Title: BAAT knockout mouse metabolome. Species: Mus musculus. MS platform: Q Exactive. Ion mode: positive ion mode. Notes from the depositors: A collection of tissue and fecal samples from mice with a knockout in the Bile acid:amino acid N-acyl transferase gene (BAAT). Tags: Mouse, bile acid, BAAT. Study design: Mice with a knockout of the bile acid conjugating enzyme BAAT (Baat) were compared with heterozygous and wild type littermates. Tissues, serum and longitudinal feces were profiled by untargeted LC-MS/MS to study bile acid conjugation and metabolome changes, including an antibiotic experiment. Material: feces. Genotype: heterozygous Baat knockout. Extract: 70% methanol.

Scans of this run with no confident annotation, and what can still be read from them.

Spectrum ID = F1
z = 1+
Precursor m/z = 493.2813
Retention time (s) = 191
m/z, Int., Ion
58.065, 3, C3H8N+
70.065, 7, C4H8N+
72.081, 6, C4H10N+
84.044, 2, C4H6NO+
84.081, 30, C5H10N+
86.096, 3, C5H12N+
98.096, 9, C6H12N+
100.076, 3, C5H10NO+
107.049, 2, C7H7O+
112.112, 23, C7H14N+
113.071, 7, C5H9N2O+
129.139, 10, C7H17N2+
155.118, 27, C8H15N2O+
171.043, 2, C11H7O2+
198.161, 6, C10H20N3O+
207.082, 2, 
209.095, 3, C15H13O+
212.176, 8, C11H22N3O+
219.081, 5, C16H11O+
223.076, 4, C15H11O2+
229.203, 5, C11H25N4O+
237.092, 6, C16H13O2+
240.170, 3, C12H22N3O2+
247.076, 5, C17H11O2+
251.070, 5, C16H11O3+
263.069, 3, 
265.085, 11, 
285.859, 2, 
291.065, 3, C18H11O4+
322.146, 4, 
348.121, 4, C19H16N4O3+•
405.659, 2, 
419.197, 2, C25H27N2O4+ (loss of C3H10N2)
464.255, 6, C27H34N3O4+ (loss of CH3N)
476.255, 5, C28H34N3O4+ (loss of NH3)
493.281, 100, C28H37N4O4+ (precursor)
-> [M+H]+ of C28H36N4O4; a weak lead is O=C1CC2NCCCNCCCCN(CCCN1)C(=O)C1c3c(cccc32)OC1c1ccc(O)cc1 or something close to it.
Possible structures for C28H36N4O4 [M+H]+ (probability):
  O=C1C2c3cc(ccc3OC2c2ccc(O)cc2)C2CC(O)=NCCCN1CCCCNCCCN2: 30%
  O=C1CC2NCCCNCCCCN(CCCN1)C(=O)C1c3c(cccc32)OC1c1ccc(O)cc1: 18%
  O=C1CC2NCCCNCCCCN(CCCN1)C(=O)C=Cc1ccc(O)c(c1)Oc1ccc2cc1: 8%
  none of these: 44%

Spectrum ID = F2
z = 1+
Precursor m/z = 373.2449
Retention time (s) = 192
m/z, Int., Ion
52.908, 2, 
54.956, 2, 
56.050, 2, 
59.954, 2, 
61.960, 2, 
66.048, 2, 
69.070, 5, C5H9+
70.065, 12, C4H8N+
72.081, 7, C4H10N+
84.044, 18, C4H6NO+
84.081, 11, C5H10N+
86.096, 100, C5H12N+
101.071, 3, 
114.066, 5, C4H8N3O+
129.103, 4, 
130.050, 40, C5H8NO3+
147.076, 63, C5H11N2O3+
199.180, 13, C11H23N2O+ (loss of C6H10N2O4)
227.175, 8, C12H23N2O2+ (loss of C5H10N2O3)
260.160, 10, C11H22N3O4+ (loss of C6H11NO)
275.142, 3, 
350.336, 2, 
373.243, 4, C17H33N4O5+ (precursor)
-> [M+H]+ of C17H32N4O5; a weak lead is Ile-Ile-Gln, CCC(C)C(N)C(=O)NC(C(=O)NC(CCC(N)=O)C(=O)O)C(C)CC or something close to it.
Possible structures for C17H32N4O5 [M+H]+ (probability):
  Ile-Ile-Gln, CCC(C)C(N)C(=O)NC(C(=O)NC(CCC(N)=O)C(=O)O)C(C)CC: 12%
  Ile-Leu-Gln, CCC(C)C(N)C(=O)NC(CC(C)C)C(=O)NC(CCC(N)=O)C(=O)O: 4%
  Leu-Leu-Gln, CC(C)CC(N)C(=O)NC(CC(C)C)C(=O)NC(CCC(N)=O)C(=O)O: 3%
  none of these: 81%

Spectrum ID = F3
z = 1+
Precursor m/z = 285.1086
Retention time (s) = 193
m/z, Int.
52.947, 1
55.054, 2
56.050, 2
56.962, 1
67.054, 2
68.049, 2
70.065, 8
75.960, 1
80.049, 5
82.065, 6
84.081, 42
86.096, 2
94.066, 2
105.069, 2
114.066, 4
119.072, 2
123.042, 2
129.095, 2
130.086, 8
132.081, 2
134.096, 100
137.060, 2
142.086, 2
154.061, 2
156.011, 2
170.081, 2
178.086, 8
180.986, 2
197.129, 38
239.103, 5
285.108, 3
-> Formula candidates: C12H17N2O6+ (91% of fragment height). Top candidate: [M+H]+ of C12H16N2O6. Under C12H17N2O6+: fragment formulas: 239.103 C11H15N2O4+, 197.129 C10H17N2O2+, 178.086 C10H12NO2+, 134.096 C9H12N+, 130.086 C6H12NO2+, 84.081 C5H10N+, 82.065 C5H8N+, 80.049 C5H6N+, 70.065 C4H8N+. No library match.

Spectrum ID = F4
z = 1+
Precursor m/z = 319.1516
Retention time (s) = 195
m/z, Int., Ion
56.050, 6, C3H6N+
57.057, 2, 
60.055, 2, 
70.065, 3, 
83.060, 3, 
95.060, 3, 
111.055, 8, C5H7N2O+
113.071, 4, C5H9N2O+
120.044, 3, 
126.066, 3, 
127.074, 2, 
130.065, 2, 
132.044, 11, C8H6NO+ (loss of C6H13N5O2)
134.060, 4, C8H8NO+ (loss of C6H11N5O2)
140.081, 2, 
150.055, 9, C8H8NO2+ (loss of C6H11N5O)
151.061, 7, C6H7N4O+ (loss of C8H12N2O2)
176.070, 2, 
187.087, 5, C11H11N2O+ (loss of C3H8N4O2)
188.070, 1, 
202.097, 3, 
203.081, 4, C11H11N2O2+ (loss of C3H8N4O)
211.086, 2, 
230.092, 3, 
231.076, 29, C12H11N2O3+ (loss of C2H8N4)
233.140, 7, C12H17N4O+ (loss of C2H2N2O2)
234.123, 2, 
242.092, 3, 
257.103, 4, C13H13N4O2+ (loss of CH6N2O)
259.119, 25, C13H15N4O2+ (loss of CH4N2O)
260.102, 4, C13H14N3O3+ (loss of CH5N3)
277.129, 86, C13H17N4O3+ (loss of CH2N2)
284.114, 4, C14H14N5O2+ (loss of H2O + NH3)
301.143, 2, 
302.125, 48, C14H16N5O3+ (loss of NH3)
319.151, 100, C14H19N6O3+ (precursor)
-> Tentative composition C14H19N6O3+. This scan alone may not settle the call.

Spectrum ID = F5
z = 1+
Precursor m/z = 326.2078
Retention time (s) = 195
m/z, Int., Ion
69.070, 1, 
70.065, 100, C4H8N+
84.081, 1, 
86.060, 3, 
86.096, 8, C5H12N+
98.060, 2, 
114.055, 4, C5H8NO2+
114.091, 2, 
116.071, 10, C5H10NO2+
126.055, 2, 
138.092, 6, C8H12NO+ (loss of C8H16N2O3)
183.113, 3, 
183.150, 6, C10H19N2O+ (loss of C6H9NO3)
211.108, 6, C10H15N2O3+ (loss of C6H13NO)
211.144, 12, C11H19N2O2+ (loss of C5H9NO2)
213.123, 26, C10H17N2O3+ (loss of C6H11NO)
309.144, 8, 
326.207, 10, C16H28N3O4+ (precursor)
-> [M+H]+ of C16H27N3O4; a weak lead is Ile-Pro-Pro, CCC(C)C(N)C(=O)N1CCCC1C(=O)N1CCCC1C(=O)O or something close to it. Likely class: Polypeptides.
Possible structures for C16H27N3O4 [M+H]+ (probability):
  Ile-Pro-Pro, CCC(C)C(N)C(=O)N1CCCC1C(=O)N1CCCC1C(=O)O: 34%
  Leu-Pro-Pro, CC(C)CC(N)C(=O)N1CCCC1C(=O)N1CCCC1C(=O)O: 30%
  none of these: 36%

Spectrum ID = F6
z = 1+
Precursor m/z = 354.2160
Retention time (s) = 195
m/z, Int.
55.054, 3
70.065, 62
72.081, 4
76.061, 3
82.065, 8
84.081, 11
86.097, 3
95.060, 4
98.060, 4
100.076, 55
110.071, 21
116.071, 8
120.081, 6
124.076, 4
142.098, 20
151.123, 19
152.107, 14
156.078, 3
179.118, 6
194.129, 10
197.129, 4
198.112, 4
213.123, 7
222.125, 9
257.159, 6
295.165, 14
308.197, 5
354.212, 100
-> Low-mass fragments fit 151.123 C9H15N2+, 142.098 C6H12N3O+, 124.076 C7H10NO+, 120.081 C8H10N+, 116.071 C5H10NO2+, 110.071 C5H8N3+, 100.076 C5H10NO+, 98.060 C5H8NO+, 95.060 C5H7N2+, 86.097 C5H12N+, 84.081 C5H10N+, 82.065 C5H8N+, 72.081 C4H10N+, 70.065 C4H8N+. Commonly read as 110.071 (histidine immonium), 84.081 (lysine or pipecolate immonium), 70.065 (proline immonium), though other structures fit. Formula: undetermined. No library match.

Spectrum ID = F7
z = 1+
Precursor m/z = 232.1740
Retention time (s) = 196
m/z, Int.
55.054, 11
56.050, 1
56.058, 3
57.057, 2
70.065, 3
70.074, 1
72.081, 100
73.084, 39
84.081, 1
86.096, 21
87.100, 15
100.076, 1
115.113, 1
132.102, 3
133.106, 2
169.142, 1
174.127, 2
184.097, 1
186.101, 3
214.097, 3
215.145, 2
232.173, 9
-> C11H23N2O3+; most likely C11H22N2O3 as [M+H]+. No structure assigned. Likely class: Carboxylic acids and derivatives. The selected precursor is its M+1 isotope peak.

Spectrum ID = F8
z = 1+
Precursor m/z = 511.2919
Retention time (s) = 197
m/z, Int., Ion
58.065, 10, C3H8N+
70.065, 12, C4H8N+
72.081, 10, C4H10N+
74.060, 1, 
84.044, 2, 
84.081, 36, C5H10N+
86.096, 3, C5H12N+
101.071, 1, 
102.055, 1, 
107.945, 1, 
110.071, 1, 
110.097, 2, 
112.112, 61, C7H14N+
120.081, 2, 
126.055, 2, 
129.102, 2, 
129.139, 29, C7H17N2+
129.909, 1, 
155.118, 4, C8H15N2O+
197.060, 1, 
199.075, 3, C13H11O2+
225.054, 6, C14H9O3+
227.070, 2, 
241.085, 1, 
266.081, 3, C16H12NO3+
267.065, 11, C16H11O4+
324.122, 2, 
338.139, 2, 
356.150, 3, C20H22NO5+ (loss of C8H17N3)
365.146, 1, 
366.133, 6, C21H20NO5+ (loss of C7H19N3)
437.206, 11, C25H29N2O5+ (loss of C3H10N2)
494.261, 6, 
505.028, 1, 
511.292, 100, C28H39N4O5+ (precursor)
-> Tentative composition C28H39N4O5+. Another ion of the same compound would help confirm this.
